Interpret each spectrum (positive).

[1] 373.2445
major (>20%): m/z 195.0286 [C9H7O5+]
moderate (5-20%): m/z 86.0970 [C5H12N+], 196.0318, 197.1283 [C10H17N2O2+], 297.0761
minor (<5%): m/z 132.1044, 177.0184 [C9H5O4+], 215.1370, 242.1479, 315.0850
C17H33N4O5+; most likely C17H32N4O5 as [M+H]+. No structure assigned. This scan alone may not settle the call. (p = 0.92). Retention 3.1 min.

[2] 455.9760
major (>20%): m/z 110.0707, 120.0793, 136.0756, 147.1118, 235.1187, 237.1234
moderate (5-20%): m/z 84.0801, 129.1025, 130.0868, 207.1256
By mass alone: 147.1118 C6H15N2O2+, 136.0756 C8H10NO+, 129.1025 C6H13N2O+, 110.0707 C5H8N3+, 84.0801 C5H10N+. No confident formula. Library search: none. Retention 3.3 min.

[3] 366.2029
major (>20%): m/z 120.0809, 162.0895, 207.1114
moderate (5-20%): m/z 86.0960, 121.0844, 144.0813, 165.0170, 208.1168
C18H28N3O5+; most likely C18H27N3O5 as [M+H]+. No structure assigned. Retention 3.3 min.

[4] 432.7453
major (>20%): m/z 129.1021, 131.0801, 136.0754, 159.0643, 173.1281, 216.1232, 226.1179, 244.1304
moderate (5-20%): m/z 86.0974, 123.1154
By mass alone: 173.1281 C8H17N2O2+, 136.0754 C8H10NO+, 129.1021 C6H13N2O+. No confident formula. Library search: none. Retention 3.4 min.

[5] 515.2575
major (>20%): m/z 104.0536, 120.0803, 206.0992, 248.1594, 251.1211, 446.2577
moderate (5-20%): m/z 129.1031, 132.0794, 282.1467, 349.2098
By mass alone: 120.0803 C8H10N+. No confident formula. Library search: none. Retention 3.3 min.

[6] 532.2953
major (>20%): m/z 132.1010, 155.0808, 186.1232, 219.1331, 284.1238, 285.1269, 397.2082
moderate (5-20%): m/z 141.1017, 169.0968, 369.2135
The ion is C26H46NO8S+. This scan alone may not settle the call. Retention 3.7 min.

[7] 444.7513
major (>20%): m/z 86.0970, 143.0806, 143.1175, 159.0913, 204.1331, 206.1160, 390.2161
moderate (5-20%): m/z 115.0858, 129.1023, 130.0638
By mass alone: 159.0913 C10H11N2+, 143.1175 C7H15N2O+, 143.0806 C6H11N2O2+, 129.1023 C6H13N2O+, 115.0858 C5H11N2O+, 86.0970 C5H12N+. No confident formula. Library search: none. Retention 3.2 min.

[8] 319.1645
major (>20%): m/z 148.0752 [C9H10NO+], 166.0854 [C9H12NO2+], 176.0699 [C10H10NO2+], 194.0805 [C10H12NO3+]
moderate (5-20%): m/z 132.0803 [C9H10N+], 134.0576, 135.0652 [C5H11O4+], 149.0790, 195.0852, 259.1449
C17H23N2O4+; most likely C17H22N2O4 as [M+H]+. No structure assigned. (p = 0.88). Retention 3.8 min.

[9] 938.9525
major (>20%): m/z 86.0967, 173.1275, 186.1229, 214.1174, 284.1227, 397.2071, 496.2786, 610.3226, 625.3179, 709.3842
By mass alone: 86.0967 C5H12N+. No confident formula. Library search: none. Retention 3.9 min.

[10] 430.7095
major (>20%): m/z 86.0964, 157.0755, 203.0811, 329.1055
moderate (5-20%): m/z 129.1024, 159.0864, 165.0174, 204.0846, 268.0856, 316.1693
By mass alone: 157.0755 C10H9N2+, 129.1024 C6H13N2O+, 86.0964 C5H12N+. No confident formula. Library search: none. Retention 3.2 min.

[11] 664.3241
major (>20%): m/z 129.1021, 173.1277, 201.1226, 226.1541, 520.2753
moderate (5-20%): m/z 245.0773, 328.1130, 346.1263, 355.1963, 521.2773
By mass alone: 129.1021 C6H13N2O+. No confident formula. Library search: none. Retention 3.3 min.

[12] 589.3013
major (>20%): m/z 348.2073 [C22H26N3O+], 421.2358 [C27H33O4+], 464.2177 [C26H30N3O5+], 465.2234 [C26H31N3O5+•], 466.2296, 589.3027 [C33H41N4O6+ (precursor)]
moderate (5-20%): m/z 346.1943, 392.1982, 406.2129, 466.1512
C33H41N4O6+; most likely C33H40N4O6 as [M+H]+. No structure assigned. Class: Tetrapyrroles and derivatives. (p = 0.87). Retention 4.6 min.
Structure candidates for C33H40N4O6 [M+H]+, most likely first: CC=C1C(=CC2=NC(=Cc3[nH]c(CC4NC(=O)C(CC)=C4C)c(C)c3CCC(=O)O)C(CCC(=O)O)=C2C)NC(=O)C1C (in silico) 0.13; none of these 0.87

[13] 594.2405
major (>20%): m/z 126.0212 [C2H8NO3S+], 208.0632 [C7H14NO4S+], 335.2371 [C24H31O+], 336.2394, 353.2484 [C24H33O2+], 460.2518 [C22H38NO9+], 478.2621 [C22H40NO10+], 479.2649
moderate (5-20%): m/z 227.1424 [C16H19O+], 461.2549
C26H44NO10S2+; most likely C26H43NO10S2 as [M+H]+. No structure assigned. (p = 0.86). Retention 3.8 min.
Structure candidates for C26H43NO10S2 [M+H]+, most likely first: CC(CCC(=O)NCCS(=O)(=O)O)C1CCC2C3C(=O)CC4CC(OS(=O)(=O)O)CCC4(C)C3CC(O)C12C (in silico) 0.04; CC(CCC(=O)NCCS(=O)(=O)O)C1CCC2C3C(OS(=O)(=O)O)CC4CC(=O)CCC4(C)C3CC(O)C12C (in silico) 0.03; CC(CCC(=O)NCCS(=O)(=O)O)C1CCC2C3C(O)CC4CC(=O)CCC4(C)C3CC(OS(=O)(=O)O)C12C (in silico) 0.03; none of these 0.90

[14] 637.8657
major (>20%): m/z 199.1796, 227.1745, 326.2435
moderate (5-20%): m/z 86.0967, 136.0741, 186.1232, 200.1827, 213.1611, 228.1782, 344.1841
By mass alone: 86.0967 C5H12N+. No confident formula. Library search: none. Retention 3.9 min.

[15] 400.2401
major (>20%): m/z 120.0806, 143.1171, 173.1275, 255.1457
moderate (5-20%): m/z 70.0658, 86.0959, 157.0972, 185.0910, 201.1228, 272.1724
By mass alone: 157.0972 C7H13N2O2+, 120.0806 C8H10N+, 86.0959 C5H12N+. No confident formula. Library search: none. Retention 3.3 min.

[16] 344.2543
major (>20%): m/z 165.0180 [C8H5O4+], 229.1541 [C11H21N2O3+]
moderate (5-20%): m/z 86.0961 [C5H12N+], 166.0213, 183.0285, 230.1585, 285.0742
minor (<5%): m/z 70.0662, 72.0814, 120.0799
C17H34N3O4+; most likely C17H33N3O4 as [M+H]+. No structure assigned. (p = 0.89). Retention 3.2 min.

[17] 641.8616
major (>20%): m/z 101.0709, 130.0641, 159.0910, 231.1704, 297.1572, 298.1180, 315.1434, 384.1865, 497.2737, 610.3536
By mass alone: 159.0910 C10H11N2+, 101.0709 C4H9N2O+. No confident formula. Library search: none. Retention 4.3 min.

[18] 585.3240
major (>20%): m/z 86.0972 [C5H12N+], 132.1019 [C6H14NO2+], 219.1333 [C9H19N2O4+], 228.1342 [C10H18N3O3+], 284.1233 [C12H18N3O5+], 369.2132 [C17H29N4O5+], 397.2070 [C18H29N4O6+], 496.2774, 582.3235, 582.8221
Ion formula probably C26H45N6O9+. (p = 0.69). Retention 4.0 min.

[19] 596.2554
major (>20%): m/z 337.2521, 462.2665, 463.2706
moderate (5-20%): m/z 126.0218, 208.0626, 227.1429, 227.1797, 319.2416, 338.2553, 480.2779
The ion is C26H46NO10S2+. Retention 3.9 min.

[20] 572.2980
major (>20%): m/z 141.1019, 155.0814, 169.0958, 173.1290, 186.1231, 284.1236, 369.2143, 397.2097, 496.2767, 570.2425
By mass alone: 155.0814 C7H11N2O2+, 141.1019 C7H13N2O+. No confident formula. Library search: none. Retention 3.6 min.

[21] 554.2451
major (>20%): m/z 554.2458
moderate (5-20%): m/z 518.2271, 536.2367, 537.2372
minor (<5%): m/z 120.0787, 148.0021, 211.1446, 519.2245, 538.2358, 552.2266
No confident formula. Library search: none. Retention 4.0 min.

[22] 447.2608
major (>20%): m/z 159.0894, 167.0336 [C8H7O4+], 263.1384 [C14H19N2O3+], 287.0901 [C16H15O5+]
moderate (5-20%): m/z 70.0667, 86.0967 [C5H12N+], 120.0806 [C8H10N+], 157.1311, 173.1267, 288.0915
C23H35N4O5+; most likely C23H34N4O5 as [M+H]+. No structure assigned. This scan alone may not settle the call. (p = 0.73). Retention 3.6 min.
Structure candidates for C23H34N4O5 [M+H]+, most likely first: CC(C)CC(NC(=O)C(C)N)C(=O)N1CCCC1C(=O)NC(Cc1ccccc1)C(=O)O 0.12; CCC(C)C(NC(=O)C(C)N)C(=O)N1CCCC1C(=O)NC(Cc1ccccc1)C(=O)O (in silico) 0.05; none of these 0.83

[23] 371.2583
major (>20%): m/z 119.0846 [C9H11+], 133.1005 [C10H13+], 145.1003 [C11H13+], 159.1169 [C12H15+], 171.1162 [C13H15+], 185.1310, 199.1483 [C15H19+], 213.1622, 355.2630, 371.2587 [C24H35O3+ (precursor)]
The ion is C24H35O3+. (p = 1.00). Retention 4.5 min.

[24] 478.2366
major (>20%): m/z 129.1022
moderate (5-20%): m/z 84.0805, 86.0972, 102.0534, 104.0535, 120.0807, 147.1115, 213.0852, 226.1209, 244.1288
By mass alone: 129.1022 C6H13N2O+, 120.0807 C8H10N+, 84.0805 C5H10N+. No confident formula. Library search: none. Retention 3.1 min.

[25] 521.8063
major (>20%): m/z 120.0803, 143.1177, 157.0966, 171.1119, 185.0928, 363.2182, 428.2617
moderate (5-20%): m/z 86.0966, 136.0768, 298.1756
By mass alone: 143.1177 C7H15N2O+, 120.0803 C8H10N+, 86.0966 C5H12N+. No confident formula. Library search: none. Retention 3.6 min.

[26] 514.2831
major (>20%): m/z 126.0209 [C2H8NO3S+], 227.1443, 307.2430, 317.2268 [C24H29+], 335.2365 [C24H31O+], 336.2384, 353.2476 [C24H33O2+], 354.2490, 460.2520 [C26H38NO4S+ (loss of 3 H2O)], 478.2618 [C26H40NO5S+ (loss of 2 H2O)]
Tentatively 7-oxo-taurodeoxycholate, CC(CCC(=O)NCCS(=O)(=O)O)C1CCC2C3C(=O)CC4CC(O)CCC4(C)C3CC(O)C12C (C26H43NO7S, [M+H]+). Class: Steroids and steroid derivatives. (p = 0.69). Retention 4.1 min.
Structure candidates for C26H43NO7S [M+H]+, most likely first: 7-oxo-taurodeoxycholate, CC(CCC(=O)NCCS(=O)(=O)O)C1CCC2C3C(=O)CC4CC(O)CCC4(C)C3CC(O)C12C 0.69; none of these 0.31

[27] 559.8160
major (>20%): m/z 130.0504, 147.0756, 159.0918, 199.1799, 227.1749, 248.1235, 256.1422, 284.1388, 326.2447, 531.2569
By mass alone: 159.0918 C10H11N2+, 147.0756 C5H11N2O3+. No confident formula. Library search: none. Retention 4.1 min.

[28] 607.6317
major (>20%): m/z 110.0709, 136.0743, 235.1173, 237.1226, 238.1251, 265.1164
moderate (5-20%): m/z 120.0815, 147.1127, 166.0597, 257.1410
By mass alone: 147.1127 C6H15N2O2+, 110.0709 C5H8N3+. No confident formula. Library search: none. Retention 3.3 min.

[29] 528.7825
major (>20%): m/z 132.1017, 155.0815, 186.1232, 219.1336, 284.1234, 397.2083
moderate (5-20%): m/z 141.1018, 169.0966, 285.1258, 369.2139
By mass alone: 155.0815 C7H11N2O2+, 141.1018 C7H13N2O+, 132.1017 C6H14NO2+. No confident formula. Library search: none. Retention 3.7 min.

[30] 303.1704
major (>20%): m/z 124.0759 [C7H10NO+], 180.1015 [C10H14NO2+]
moderate (5-20%): m/z 120.0793, 121.0861 [C5H13O3+], 134.0961 [C9H12N+], 138.0911 [C8H12NO+], 181.1031, 229.0857 [C14H13O3+ (loss of C3H10N2)], 245.0661
minor (<5%): m/z 162.0916 [C10H12NO+]
Ion formula probably C17H23N2O3+. (p = 0.53). Retention 3.5 min.

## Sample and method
Organism or sample type: Mus musculus
Mass spectrometer: impact
Method: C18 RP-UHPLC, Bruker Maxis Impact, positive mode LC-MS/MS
